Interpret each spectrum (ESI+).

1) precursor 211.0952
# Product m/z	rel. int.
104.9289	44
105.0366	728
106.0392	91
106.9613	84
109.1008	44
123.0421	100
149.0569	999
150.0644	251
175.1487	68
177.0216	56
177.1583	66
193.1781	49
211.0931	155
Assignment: The ion is C11H15O4+. A better scan would help confirm this. Some main peaks are unassigned, so the spectrum may be mixed. It comes off at 1.8 min.

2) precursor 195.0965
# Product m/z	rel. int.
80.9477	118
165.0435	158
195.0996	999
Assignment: Tentative composition C9H16NaO3+. A better scan would help confirm this. It comes off at 1.3 min.

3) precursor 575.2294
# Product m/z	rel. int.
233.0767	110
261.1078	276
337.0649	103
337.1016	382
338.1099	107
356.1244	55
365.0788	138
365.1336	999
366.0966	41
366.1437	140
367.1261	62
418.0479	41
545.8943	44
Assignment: C31H36NaO9+; most likely C31H36O9 as [M+Na]+. No structure assigned. A better scan would help confirm this. Estimated probability 0.74. It comes off at 1.6 min.
Fragment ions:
  365.1336: C20H22NaO5+
  337.1016: C18H18NaO5+
  337.0649: C17H14NaO6+
  261.1078: C13H18NaO4+
  233.0767: C11H14NaO4+

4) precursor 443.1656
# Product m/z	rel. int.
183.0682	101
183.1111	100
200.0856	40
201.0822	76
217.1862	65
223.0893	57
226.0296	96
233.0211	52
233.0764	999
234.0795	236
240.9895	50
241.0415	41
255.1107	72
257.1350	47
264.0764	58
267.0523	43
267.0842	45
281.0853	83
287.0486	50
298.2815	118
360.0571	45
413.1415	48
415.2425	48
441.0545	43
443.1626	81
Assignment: The ion is C22H28NaO8+. A better scan would help confirm this. Estimated probability 0.96. It comes off at 1.8 min.
Fragment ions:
  443.1626: precursor
  267.0523: C12H11O7+
  233.0764: C11H14NaO4+

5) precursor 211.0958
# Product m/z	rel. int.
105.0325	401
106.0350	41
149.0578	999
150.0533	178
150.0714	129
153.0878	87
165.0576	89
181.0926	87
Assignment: The ion is C11H15O4+. A better scan would help confirm this. Some main peaks are unassigned, so the spectrum may be mixed. It comes off at 1.4 min.

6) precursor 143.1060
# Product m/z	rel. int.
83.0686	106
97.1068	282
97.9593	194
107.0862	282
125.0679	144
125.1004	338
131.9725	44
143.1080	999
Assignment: C8H15O2+; most likely C8H14O2 as [M+H]+. No structure assigned. It comes off at 1.3 min.

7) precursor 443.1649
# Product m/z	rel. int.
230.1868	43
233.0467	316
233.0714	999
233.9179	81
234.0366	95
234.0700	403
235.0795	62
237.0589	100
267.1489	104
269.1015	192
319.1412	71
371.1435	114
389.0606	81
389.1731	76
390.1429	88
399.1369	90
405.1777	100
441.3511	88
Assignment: The ion is C22H28NaO8+. A better scan would help confirm this. It comes off at 1.7 min.

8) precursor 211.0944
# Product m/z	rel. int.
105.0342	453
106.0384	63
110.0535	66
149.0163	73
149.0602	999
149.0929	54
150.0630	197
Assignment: [M+H]+ of C11H14O4, probably 2-(2-Hydroxyethoxy)ethyl benzoate, O=C(OCCOCCO)c1ccccc1. Class: Benzene and substituted derivatives. Estimated probability 0.75. It comes off at 1.5 min.
Possible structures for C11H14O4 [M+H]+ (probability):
  75% 2-(2-Hydroxyethoxy)ethyl benzoate, O=C(OCCOCCO)c1ccccc1
  25% not listed
Fragment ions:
  149.0602: C9H9O2+ (piece *CCOC(=O)c1ccccc1)
  105.0342: C7H5O+ benzoyl

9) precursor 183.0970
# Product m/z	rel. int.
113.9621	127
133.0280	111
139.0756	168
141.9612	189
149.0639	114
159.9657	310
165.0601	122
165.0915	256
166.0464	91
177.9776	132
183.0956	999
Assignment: Likely inorganic or metal-containing ion. A better scan would help confirm this. Estimated probability 0.65. It comes off at 1.8 min.

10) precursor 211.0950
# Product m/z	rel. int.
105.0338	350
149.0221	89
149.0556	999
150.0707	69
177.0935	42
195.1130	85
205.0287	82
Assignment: The ion is C11H15O4+. A better scan would help confirm this. Some main peaks are unassigned, so the spectrum may be mixed. It comes off at 1.5 min.

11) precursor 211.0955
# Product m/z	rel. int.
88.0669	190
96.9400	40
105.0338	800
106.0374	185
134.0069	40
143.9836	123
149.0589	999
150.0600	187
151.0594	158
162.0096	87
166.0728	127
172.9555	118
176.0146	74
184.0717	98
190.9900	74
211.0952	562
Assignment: [M+H]+ of C11H14O4; best candidate, uncertain: 2-(2-Hydroxyethoxy)ethyl benzoate, O=C(OCCOCCO)c1ccccc1. A better scan would help confirm this. Estimated probability 0.52. It comes off at 1.9 min.
Possible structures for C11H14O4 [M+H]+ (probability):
  52% 2-(2-Hydroxyethoxy)ethyl benzoate, O=C(OCCOCCO)c1ccccc1
  3% 2-(1-hydroxyethoxy)ethyl benzoate, CC(O)OCCOC(=O)c1ccccc1
  45% not listed
Fragment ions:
  211.0952: precursor
  149.0589: C9H9O2+ loss of C2H6O2
  105.0338: C7H5O+

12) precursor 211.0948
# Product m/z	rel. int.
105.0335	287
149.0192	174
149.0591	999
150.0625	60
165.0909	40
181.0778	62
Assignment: [M+H]+ of C11H14O4, probably 2-(2-Hydroxyethoxy)ethyl benzoate, O=C(OCCOCCO)c1ccccc1. Class: Benzene and substituted derivatives. Estimated probability 0.74. It comes off at 1.4 min.
Possible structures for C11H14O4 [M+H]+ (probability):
  74% 2-(2-Hydroxyethoxy)ethyl benzoate, O=C(OCCOCCO)c1ccccc1
  26% not listed
Fragment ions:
  165.0909: C10H13O2+ loss of CH2O2
  149.0591: C9H9O2+ (piece *CCOC(=O)c1ccccc1)
  105.0335: C7H5O+ benzoyl

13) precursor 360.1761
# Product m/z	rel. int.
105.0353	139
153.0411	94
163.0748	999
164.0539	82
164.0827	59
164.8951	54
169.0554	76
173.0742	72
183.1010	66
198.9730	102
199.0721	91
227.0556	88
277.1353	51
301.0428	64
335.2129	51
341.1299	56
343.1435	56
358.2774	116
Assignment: Tentative composition C20H26NO5+. A better scan would help confirm this. Estimated probability 0.87. It comes off at 1.6 min.
Fragment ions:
  183.1010: C10H15O3+
  164.0539: C5H10NO5+
  163.0748: C10H11O2+
  105.0353: C7H5O+

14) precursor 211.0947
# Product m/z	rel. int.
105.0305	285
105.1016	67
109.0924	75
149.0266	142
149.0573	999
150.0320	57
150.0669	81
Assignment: The ion is C11H15O4+. A better scan would help confirm this. Some main peaks are unassigned, so the spectrum may be mixed. It comes off at 1.6 min.

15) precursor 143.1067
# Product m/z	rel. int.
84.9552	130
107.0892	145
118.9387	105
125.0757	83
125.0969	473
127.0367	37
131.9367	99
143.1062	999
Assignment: The ion is C8H15O2+. A better scan would help confirm this. It comes off at 1.5 min.

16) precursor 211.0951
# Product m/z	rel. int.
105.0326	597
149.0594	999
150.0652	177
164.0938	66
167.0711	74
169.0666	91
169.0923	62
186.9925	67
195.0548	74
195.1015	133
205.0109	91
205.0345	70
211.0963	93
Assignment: [M+H]+ of C11H14O4, probably 2-(2-Hydroxyethoxy)ethyl benzoate, O=C(OCCOCCO)c1ccccc1. Class: Benzene and substituted derivatives. A better scan would help confirm this. Estimated probability 0.76. It comes off at 1.8 min.
Possible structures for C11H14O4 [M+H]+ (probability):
  76% 2-(2-Hydroxyethoxy)ethyl benzoate, O=C(OCCOCCO)c1ccccc1
  24% not listed
Fragment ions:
  211.0963: precursor
  167.0711: C9H11O3+ loss of C2H4O
  149.0594: C9H9O2+ (piece *CCOC(=O)c1ccccc1)
  105.0326: C7H5O+ benzoyl

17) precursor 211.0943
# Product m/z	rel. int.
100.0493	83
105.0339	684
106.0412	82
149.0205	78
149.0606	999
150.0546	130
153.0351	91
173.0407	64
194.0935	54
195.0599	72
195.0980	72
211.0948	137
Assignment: [M+H]+ of C11H14O4, probably 2-(2-Hydroxyethoxy)ethyl benzoate, O=C(OCCOCCO)c1ccccc1. Class: Benzene and substituted derivatives. A better scan would help confirm this. Estimated probability 0.74. It comes off at 1.9 min.
Possible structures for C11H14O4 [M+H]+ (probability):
  74% 2-(2-Hydroxyethoxy)ethyl benzoate, O=C(OCCOCCO)c1ccccc1
  26% not listed
Fragment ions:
  211.0948: precursor
  149.0606: C9H9O2+ (piece *CCOC(=O)c1ccccc1)
  105.0339: C7H5O+ benzoyl

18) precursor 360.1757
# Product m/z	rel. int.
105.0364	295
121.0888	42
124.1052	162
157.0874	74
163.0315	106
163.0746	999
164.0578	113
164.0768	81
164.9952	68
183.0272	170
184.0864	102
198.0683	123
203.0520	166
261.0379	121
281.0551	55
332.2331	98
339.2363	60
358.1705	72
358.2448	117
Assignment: [M+NH4]+ of C20H22O5; probably Di(propylene glycol) dibenzoate, CC(COCC(C)OC(=O)c1ccccc1)OC(=O)c1ccccc1 or a near isomer. Class: Benzene and substituted derivatives. A better scan would help confirm this. Estimated probability 0.77. It comes off at 1.6 min.
Possible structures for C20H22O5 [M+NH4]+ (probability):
  46% Di(propylene glycol) dibenzoate, CC(COCC(C)OC(=O)c1ccccc1)OC(=O)c1ccccc1
  19% 2-(2-benzoyloxypropoxy)propyl benzoate, CC(COC(=O)c1ccccc1)OCC(C)OC(=O)c1ccccc1
  9% 2-(1-benzoyloxypropan-2-yloxy)propyl benzoate, CC(COC(=O)c1ccccc1)OC(C)COC(=O)c1ccccc1
  8% 3-(3-benzoyloxypropoxy)propyl benzoate, O=C(OCCCOCCCOC(=O)c1ccccc1)c1ccccc1
  18% not listed
Fragment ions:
  183.0272: C8H7O5+
  163.0746: C10H11O2+
  157.0874: C8H13O3+

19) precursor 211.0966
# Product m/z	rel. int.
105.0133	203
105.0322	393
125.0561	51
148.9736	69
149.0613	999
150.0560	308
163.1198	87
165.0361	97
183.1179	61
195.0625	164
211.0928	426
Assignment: [M+H]+ of C11H14O4, probably 2-(2-Hydroxyethoxy)ethyl benzoate, O=C(OCCOCCO)c1ccccc1. Class: Benzene and substituted derivatives. A better scan would help confirm this. Estimated probability 0.76. It comes off at 1.4 min.
Possible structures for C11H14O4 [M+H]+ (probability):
  76% 2-(2-Hydroxyethoxy)ethyl benzoate, O=C(OCCOCCO)c1ccccc1
  24% not listed
Fragment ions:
  149.0613: C9H9O2+ (piece *CCOC(=O)c1ccccc1)
  105.0322: C7H5O+ benzoyl

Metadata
Species: Homo sapiens
Mass spectrometer: maXis
Extract: 80% methanol
Clinical group: deceased
Material: skin swab
Method: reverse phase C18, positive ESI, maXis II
Treatment: decomposition of donor body outdoors
Title: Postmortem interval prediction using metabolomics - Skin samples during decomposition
